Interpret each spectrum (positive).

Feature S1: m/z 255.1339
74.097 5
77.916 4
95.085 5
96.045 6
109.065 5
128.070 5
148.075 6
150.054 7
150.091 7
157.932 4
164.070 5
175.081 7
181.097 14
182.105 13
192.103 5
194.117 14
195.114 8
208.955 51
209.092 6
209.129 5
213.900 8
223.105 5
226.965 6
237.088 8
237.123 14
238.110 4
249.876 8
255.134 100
Ion formula probably C12H19N2O4+. RT 85 s.

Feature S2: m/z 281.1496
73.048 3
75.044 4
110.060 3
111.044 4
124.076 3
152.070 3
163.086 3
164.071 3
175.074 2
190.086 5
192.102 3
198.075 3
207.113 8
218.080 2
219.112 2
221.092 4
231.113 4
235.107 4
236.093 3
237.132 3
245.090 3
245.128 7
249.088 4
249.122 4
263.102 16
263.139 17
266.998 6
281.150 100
Ion formula C14H21N2O4+; adduct and structure open. This scan alone may not settle the call. RT 82 s.

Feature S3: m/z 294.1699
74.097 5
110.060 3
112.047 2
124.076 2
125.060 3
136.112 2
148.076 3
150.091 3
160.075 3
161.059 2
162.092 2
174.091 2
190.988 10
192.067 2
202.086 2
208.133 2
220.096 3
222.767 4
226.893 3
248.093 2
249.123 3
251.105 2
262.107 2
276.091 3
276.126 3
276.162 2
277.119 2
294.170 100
Ion formula C16H24NO4+; adduct and structure open. This scan alone may not settle the call. RT 84 s.

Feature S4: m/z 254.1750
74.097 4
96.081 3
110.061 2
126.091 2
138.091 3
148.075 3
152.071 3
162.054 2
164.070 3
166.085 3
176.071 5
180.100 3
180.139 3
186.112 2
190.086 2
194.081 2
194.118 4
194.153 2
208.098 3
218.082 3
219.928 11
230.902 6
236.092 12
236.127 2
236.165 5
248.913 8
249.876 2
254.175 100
Ion formula C14H24NO3+; adduct and structure open. This scan alone may not settle the call. RT 84 s.

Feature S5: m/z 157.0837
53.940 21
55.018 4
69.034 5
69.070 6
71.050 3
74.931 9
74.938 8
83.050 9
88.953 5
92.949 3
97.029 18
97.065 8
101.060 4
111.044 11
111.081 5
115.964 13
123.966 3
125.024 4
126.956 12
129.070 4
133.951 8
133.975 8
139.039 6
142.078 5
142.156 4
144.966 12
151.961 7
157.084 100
Low-mass fragments fit 111.044 C6H7O2+, 101.060 C5H9O2+, 97.029 C5H5O2+, 83.050 C5H7O+. RT 87 s.

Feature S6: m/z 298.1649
61.079 6
74.097 26 C4H12N+
110.060 6 C6H8NO+
178.085 7
206.082 6
224.128 6 C12H18NO3+ (C3H6O2 lost)
234.076 6
234.114 5 C13H16NO3+ (C2H8O2 lost)
280.083 8
280.155 10 C15H22NO4+ (H2O lost)
298.164 100 precursor
Ion formula probably C15H24NO5+. RT 80 s.
Candidates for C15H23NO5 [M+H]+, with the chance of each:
CCOC(=O)CN1C2CC(=O)CC1CC(C(=O)OCC)C2, p=0.13
CCOC(=O)C1=CN2CCCC(C)(O)C2C1C(=O)OCC, p=0.03
other, p=0.84

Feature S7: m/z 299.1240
57.070 22 C4H9+
70.066 22 C4H8N+
74.097 100 C4H12N+
97.028 17 C5H5O2+
102.056 17 C4H8NO2+
119.050 21 C8H7O+
119.086 23 C9H11+
152.071 27 C8H10NO2+
153.067 18 C7H9N2O2+
165.031 47
178.087 20 C10H12NO2+
192.101 21
194.080 20
210.112 18 C11H16NO3+ (C2H3NO3 lost)
220.227 62
225.123 22 C11H17N2O3+ (C2H2O3 lost)
226.772 17
235.108 33 C12H15N2O3+ (CH2O2 + H2O lost)
236.091 23 C12H14NO4+ (CH5NO2 lost)
237.122 18
239.102 25
253.119 29 C12H17N2O4+ (CH2O2 lost)
264.088 17 C13H14NO5+ (H2O + NH3 lost)
267.092 19
281.114 53 C13H17N2O5+ (H2O lost)
281.153 53
283.031 20
299.124 72 precursor
Ion formula probably C13H19N2O6+. RT 89 s.

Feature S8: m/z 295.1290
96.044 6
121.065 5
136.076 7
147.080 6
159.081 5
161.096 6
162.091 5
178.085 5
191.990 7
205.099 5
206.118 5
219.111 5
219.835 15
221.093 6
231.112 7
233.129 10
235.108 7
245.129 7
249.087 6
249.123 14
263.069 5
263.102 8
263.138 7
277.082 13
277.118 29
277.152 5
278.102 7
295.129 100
Ion formula probably C14H19N2O5+. RT 89 s.

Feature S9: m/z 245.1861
69.071 10 C5H9+
79.055 4 C6H7+
96.081 10 C6H10N+
97.065 3
114.092 100 C6H12NO+
115.076 4
132.102 25 C6H14NO2+
227.175 12 C12H23N2O2+ (H2O lost)
228.159 58 C12H22NO3+ (NH3 lost)
245.186 36 precursor
Tentatively N-(6-aminohexanoyl)-6-aminohexanoic acid, NCCCCCC(=O)NCCCCCC(=O)O (C12H24N2O3, [M+H]+). RT 81 s.
Candidates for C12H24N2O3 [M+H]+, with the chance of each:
N-(6-aminohexanoyl)-6-aminohexanoic acid, NCCCCCC(=O)NCCCCCC(=O)O, p=0.59
other, p=0.41

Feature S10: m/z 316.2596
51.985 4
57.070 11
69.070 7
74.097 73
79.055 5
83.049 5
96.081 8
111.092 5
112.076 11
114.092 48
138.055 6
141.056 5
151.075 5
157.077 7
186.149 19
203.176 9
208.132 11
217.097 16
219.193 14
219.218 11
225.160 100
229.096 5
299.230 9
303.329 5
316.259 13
Ranked ion formulas (unconfirmed): C16H34N3O3+ (score 0.54, explains 49%). If right, neutral C16H33N3O3, [M+H]+. Under C16H34N3O3+: main product ions: 203.176 C10H23N2O2+, 186.149 C10H20NO2+, 151.075 C9H11O2+, 141.056 C7H9O3+, 138.055 C7H8NO2+, 114.092 C6H12NO+, 112.076 C6H10NO+, 111.092 C6H11N2+, 96.081 C6H10N+, 83.049 C5H7O+, 79.055 C6H7+, 74.097 C4H12N+, 69.070 C5H9+, 57.070 C4H9+. RT 86 s.

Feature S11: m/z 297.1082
74.097 18 C4H12N+
98.060 10 C5H8NO+
110.060 17 C6H8NO+
124.076 26 C7H10NO+
162.091 10
173.937 10
175.087 16 C10H11N2O+
180.102 9 C10H14NO2+
192.102 13 C11H14NO2+
203.083 12 C11H11N2O2+ (C2H6O4 lost)
205.099 10
219.076 25 C11H11N2O3+ (C2H6O3 lost)
219.167 30
233.091 19
234.112 10
236.093 19 C12H14NO4+ (CH3NO2 lost)
237.085 10
237.124 22
247.072 25 C12H11N2O4+ (CH6O2 lost)
251.102 27
261.086 15
262.073 13
265.082 80 C12H13N2O5+ (CH4O lost)
265.117 17
279.098 54 C13H15N2O5+ (H2O lost)
279.134 50
283.029 14
297.107 100 precursor
Ion formula C13H17N2O6+; adduct and structure open. This scan alone may not settle the call. RT 81 s.

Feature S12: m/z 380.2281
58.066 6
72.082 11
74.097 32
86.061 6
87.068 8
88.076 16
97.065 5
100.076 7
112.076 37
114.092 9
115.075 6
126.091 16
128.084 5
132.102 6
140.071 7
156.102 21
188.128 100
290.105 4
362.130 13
Ranked ion formulas (unconfirmed): C17H34NO8+ (score 0.85, explains 80%). Under C17H34NO8+: assigned ions: 188.128 C9H18NO3+, 156.102 C8H14NO2+, 115.075 C6H11O2+, 97.065 C6H9O+. RT 84 s.

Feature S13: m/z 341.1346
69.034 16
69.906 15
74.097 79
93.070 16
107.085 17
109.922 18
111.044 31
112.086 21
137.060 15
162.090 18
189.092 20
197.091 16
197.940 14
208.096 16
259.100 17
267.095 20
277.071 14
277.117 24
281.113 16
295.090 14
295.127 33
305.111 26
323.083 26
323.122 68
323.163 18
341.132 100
Ion formula probably C15H21N2O7+. This scan alone may not settle the call. RT 87 s.

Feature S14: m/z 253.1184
93.070 4 C7H9+
119.086 5 C9H11+
124.076 4 C7H10NO+
135.081 5 C9H11O+
141.054 5 C7H9O3+
147.092 7 C9H11N2+
162.091 5
163.123 5 C10H15N2+ (C2H2O4 lost)
166.086 5 C9H12NO2+ (C3H5NO2 lost)
175.088 18 C10H11N2O+ (C2H6O3 lost)
180.101 5
191.117 5
192.101 5
193.097 11 C10H13N2O2+ (C2H4O2 lost)
194.080 4
197.116 6
203.082 26 C11H11N2O2+ (CH6O2 lost)
207.113 17 C11H15N2O2+ (CH2O2 lost)
208.097 8 C11H14NO3+ (CH3NO lost)
211.902 7
221.092 77 C11H13N2O3+ (CH4O lost)
229.913 8
235.072 5
235.110 31
235.141 7
236.091 6
247.879 7
253.118 100 precursor
Likely formula C12H16N2O4 ([M+H]+, ion C12H17N2O4+). RT 87 s.

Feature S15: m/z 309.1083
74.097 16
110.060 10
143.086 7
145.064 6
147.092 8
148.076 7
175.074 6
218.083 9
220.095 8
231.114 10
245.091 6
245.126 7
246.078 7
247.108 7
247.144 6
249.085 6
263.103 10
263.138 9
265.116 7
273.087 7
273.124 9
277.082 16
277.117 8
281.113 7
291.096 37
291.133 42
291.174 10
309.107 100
Neutral losses: CH4O to 277.082, 2 H2O to 273.087, CH2O2 to 263.103. Low-mass fragments fit 148.076 C9H10NO+, 147.092 C9H11N2+, 143.086 C11H11+, 110.060 C6H8NO+, 74.097 C4H12N+. RT 88 s.

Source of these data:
Source given for the study: environmental samples
MS platform: Q Exactive
Sample metadata: setting: CTD cast seawater; method: LC-MS/MS positive mode, Q Exactive; material: seawater dissolved organic matter (PPL extract)
Title: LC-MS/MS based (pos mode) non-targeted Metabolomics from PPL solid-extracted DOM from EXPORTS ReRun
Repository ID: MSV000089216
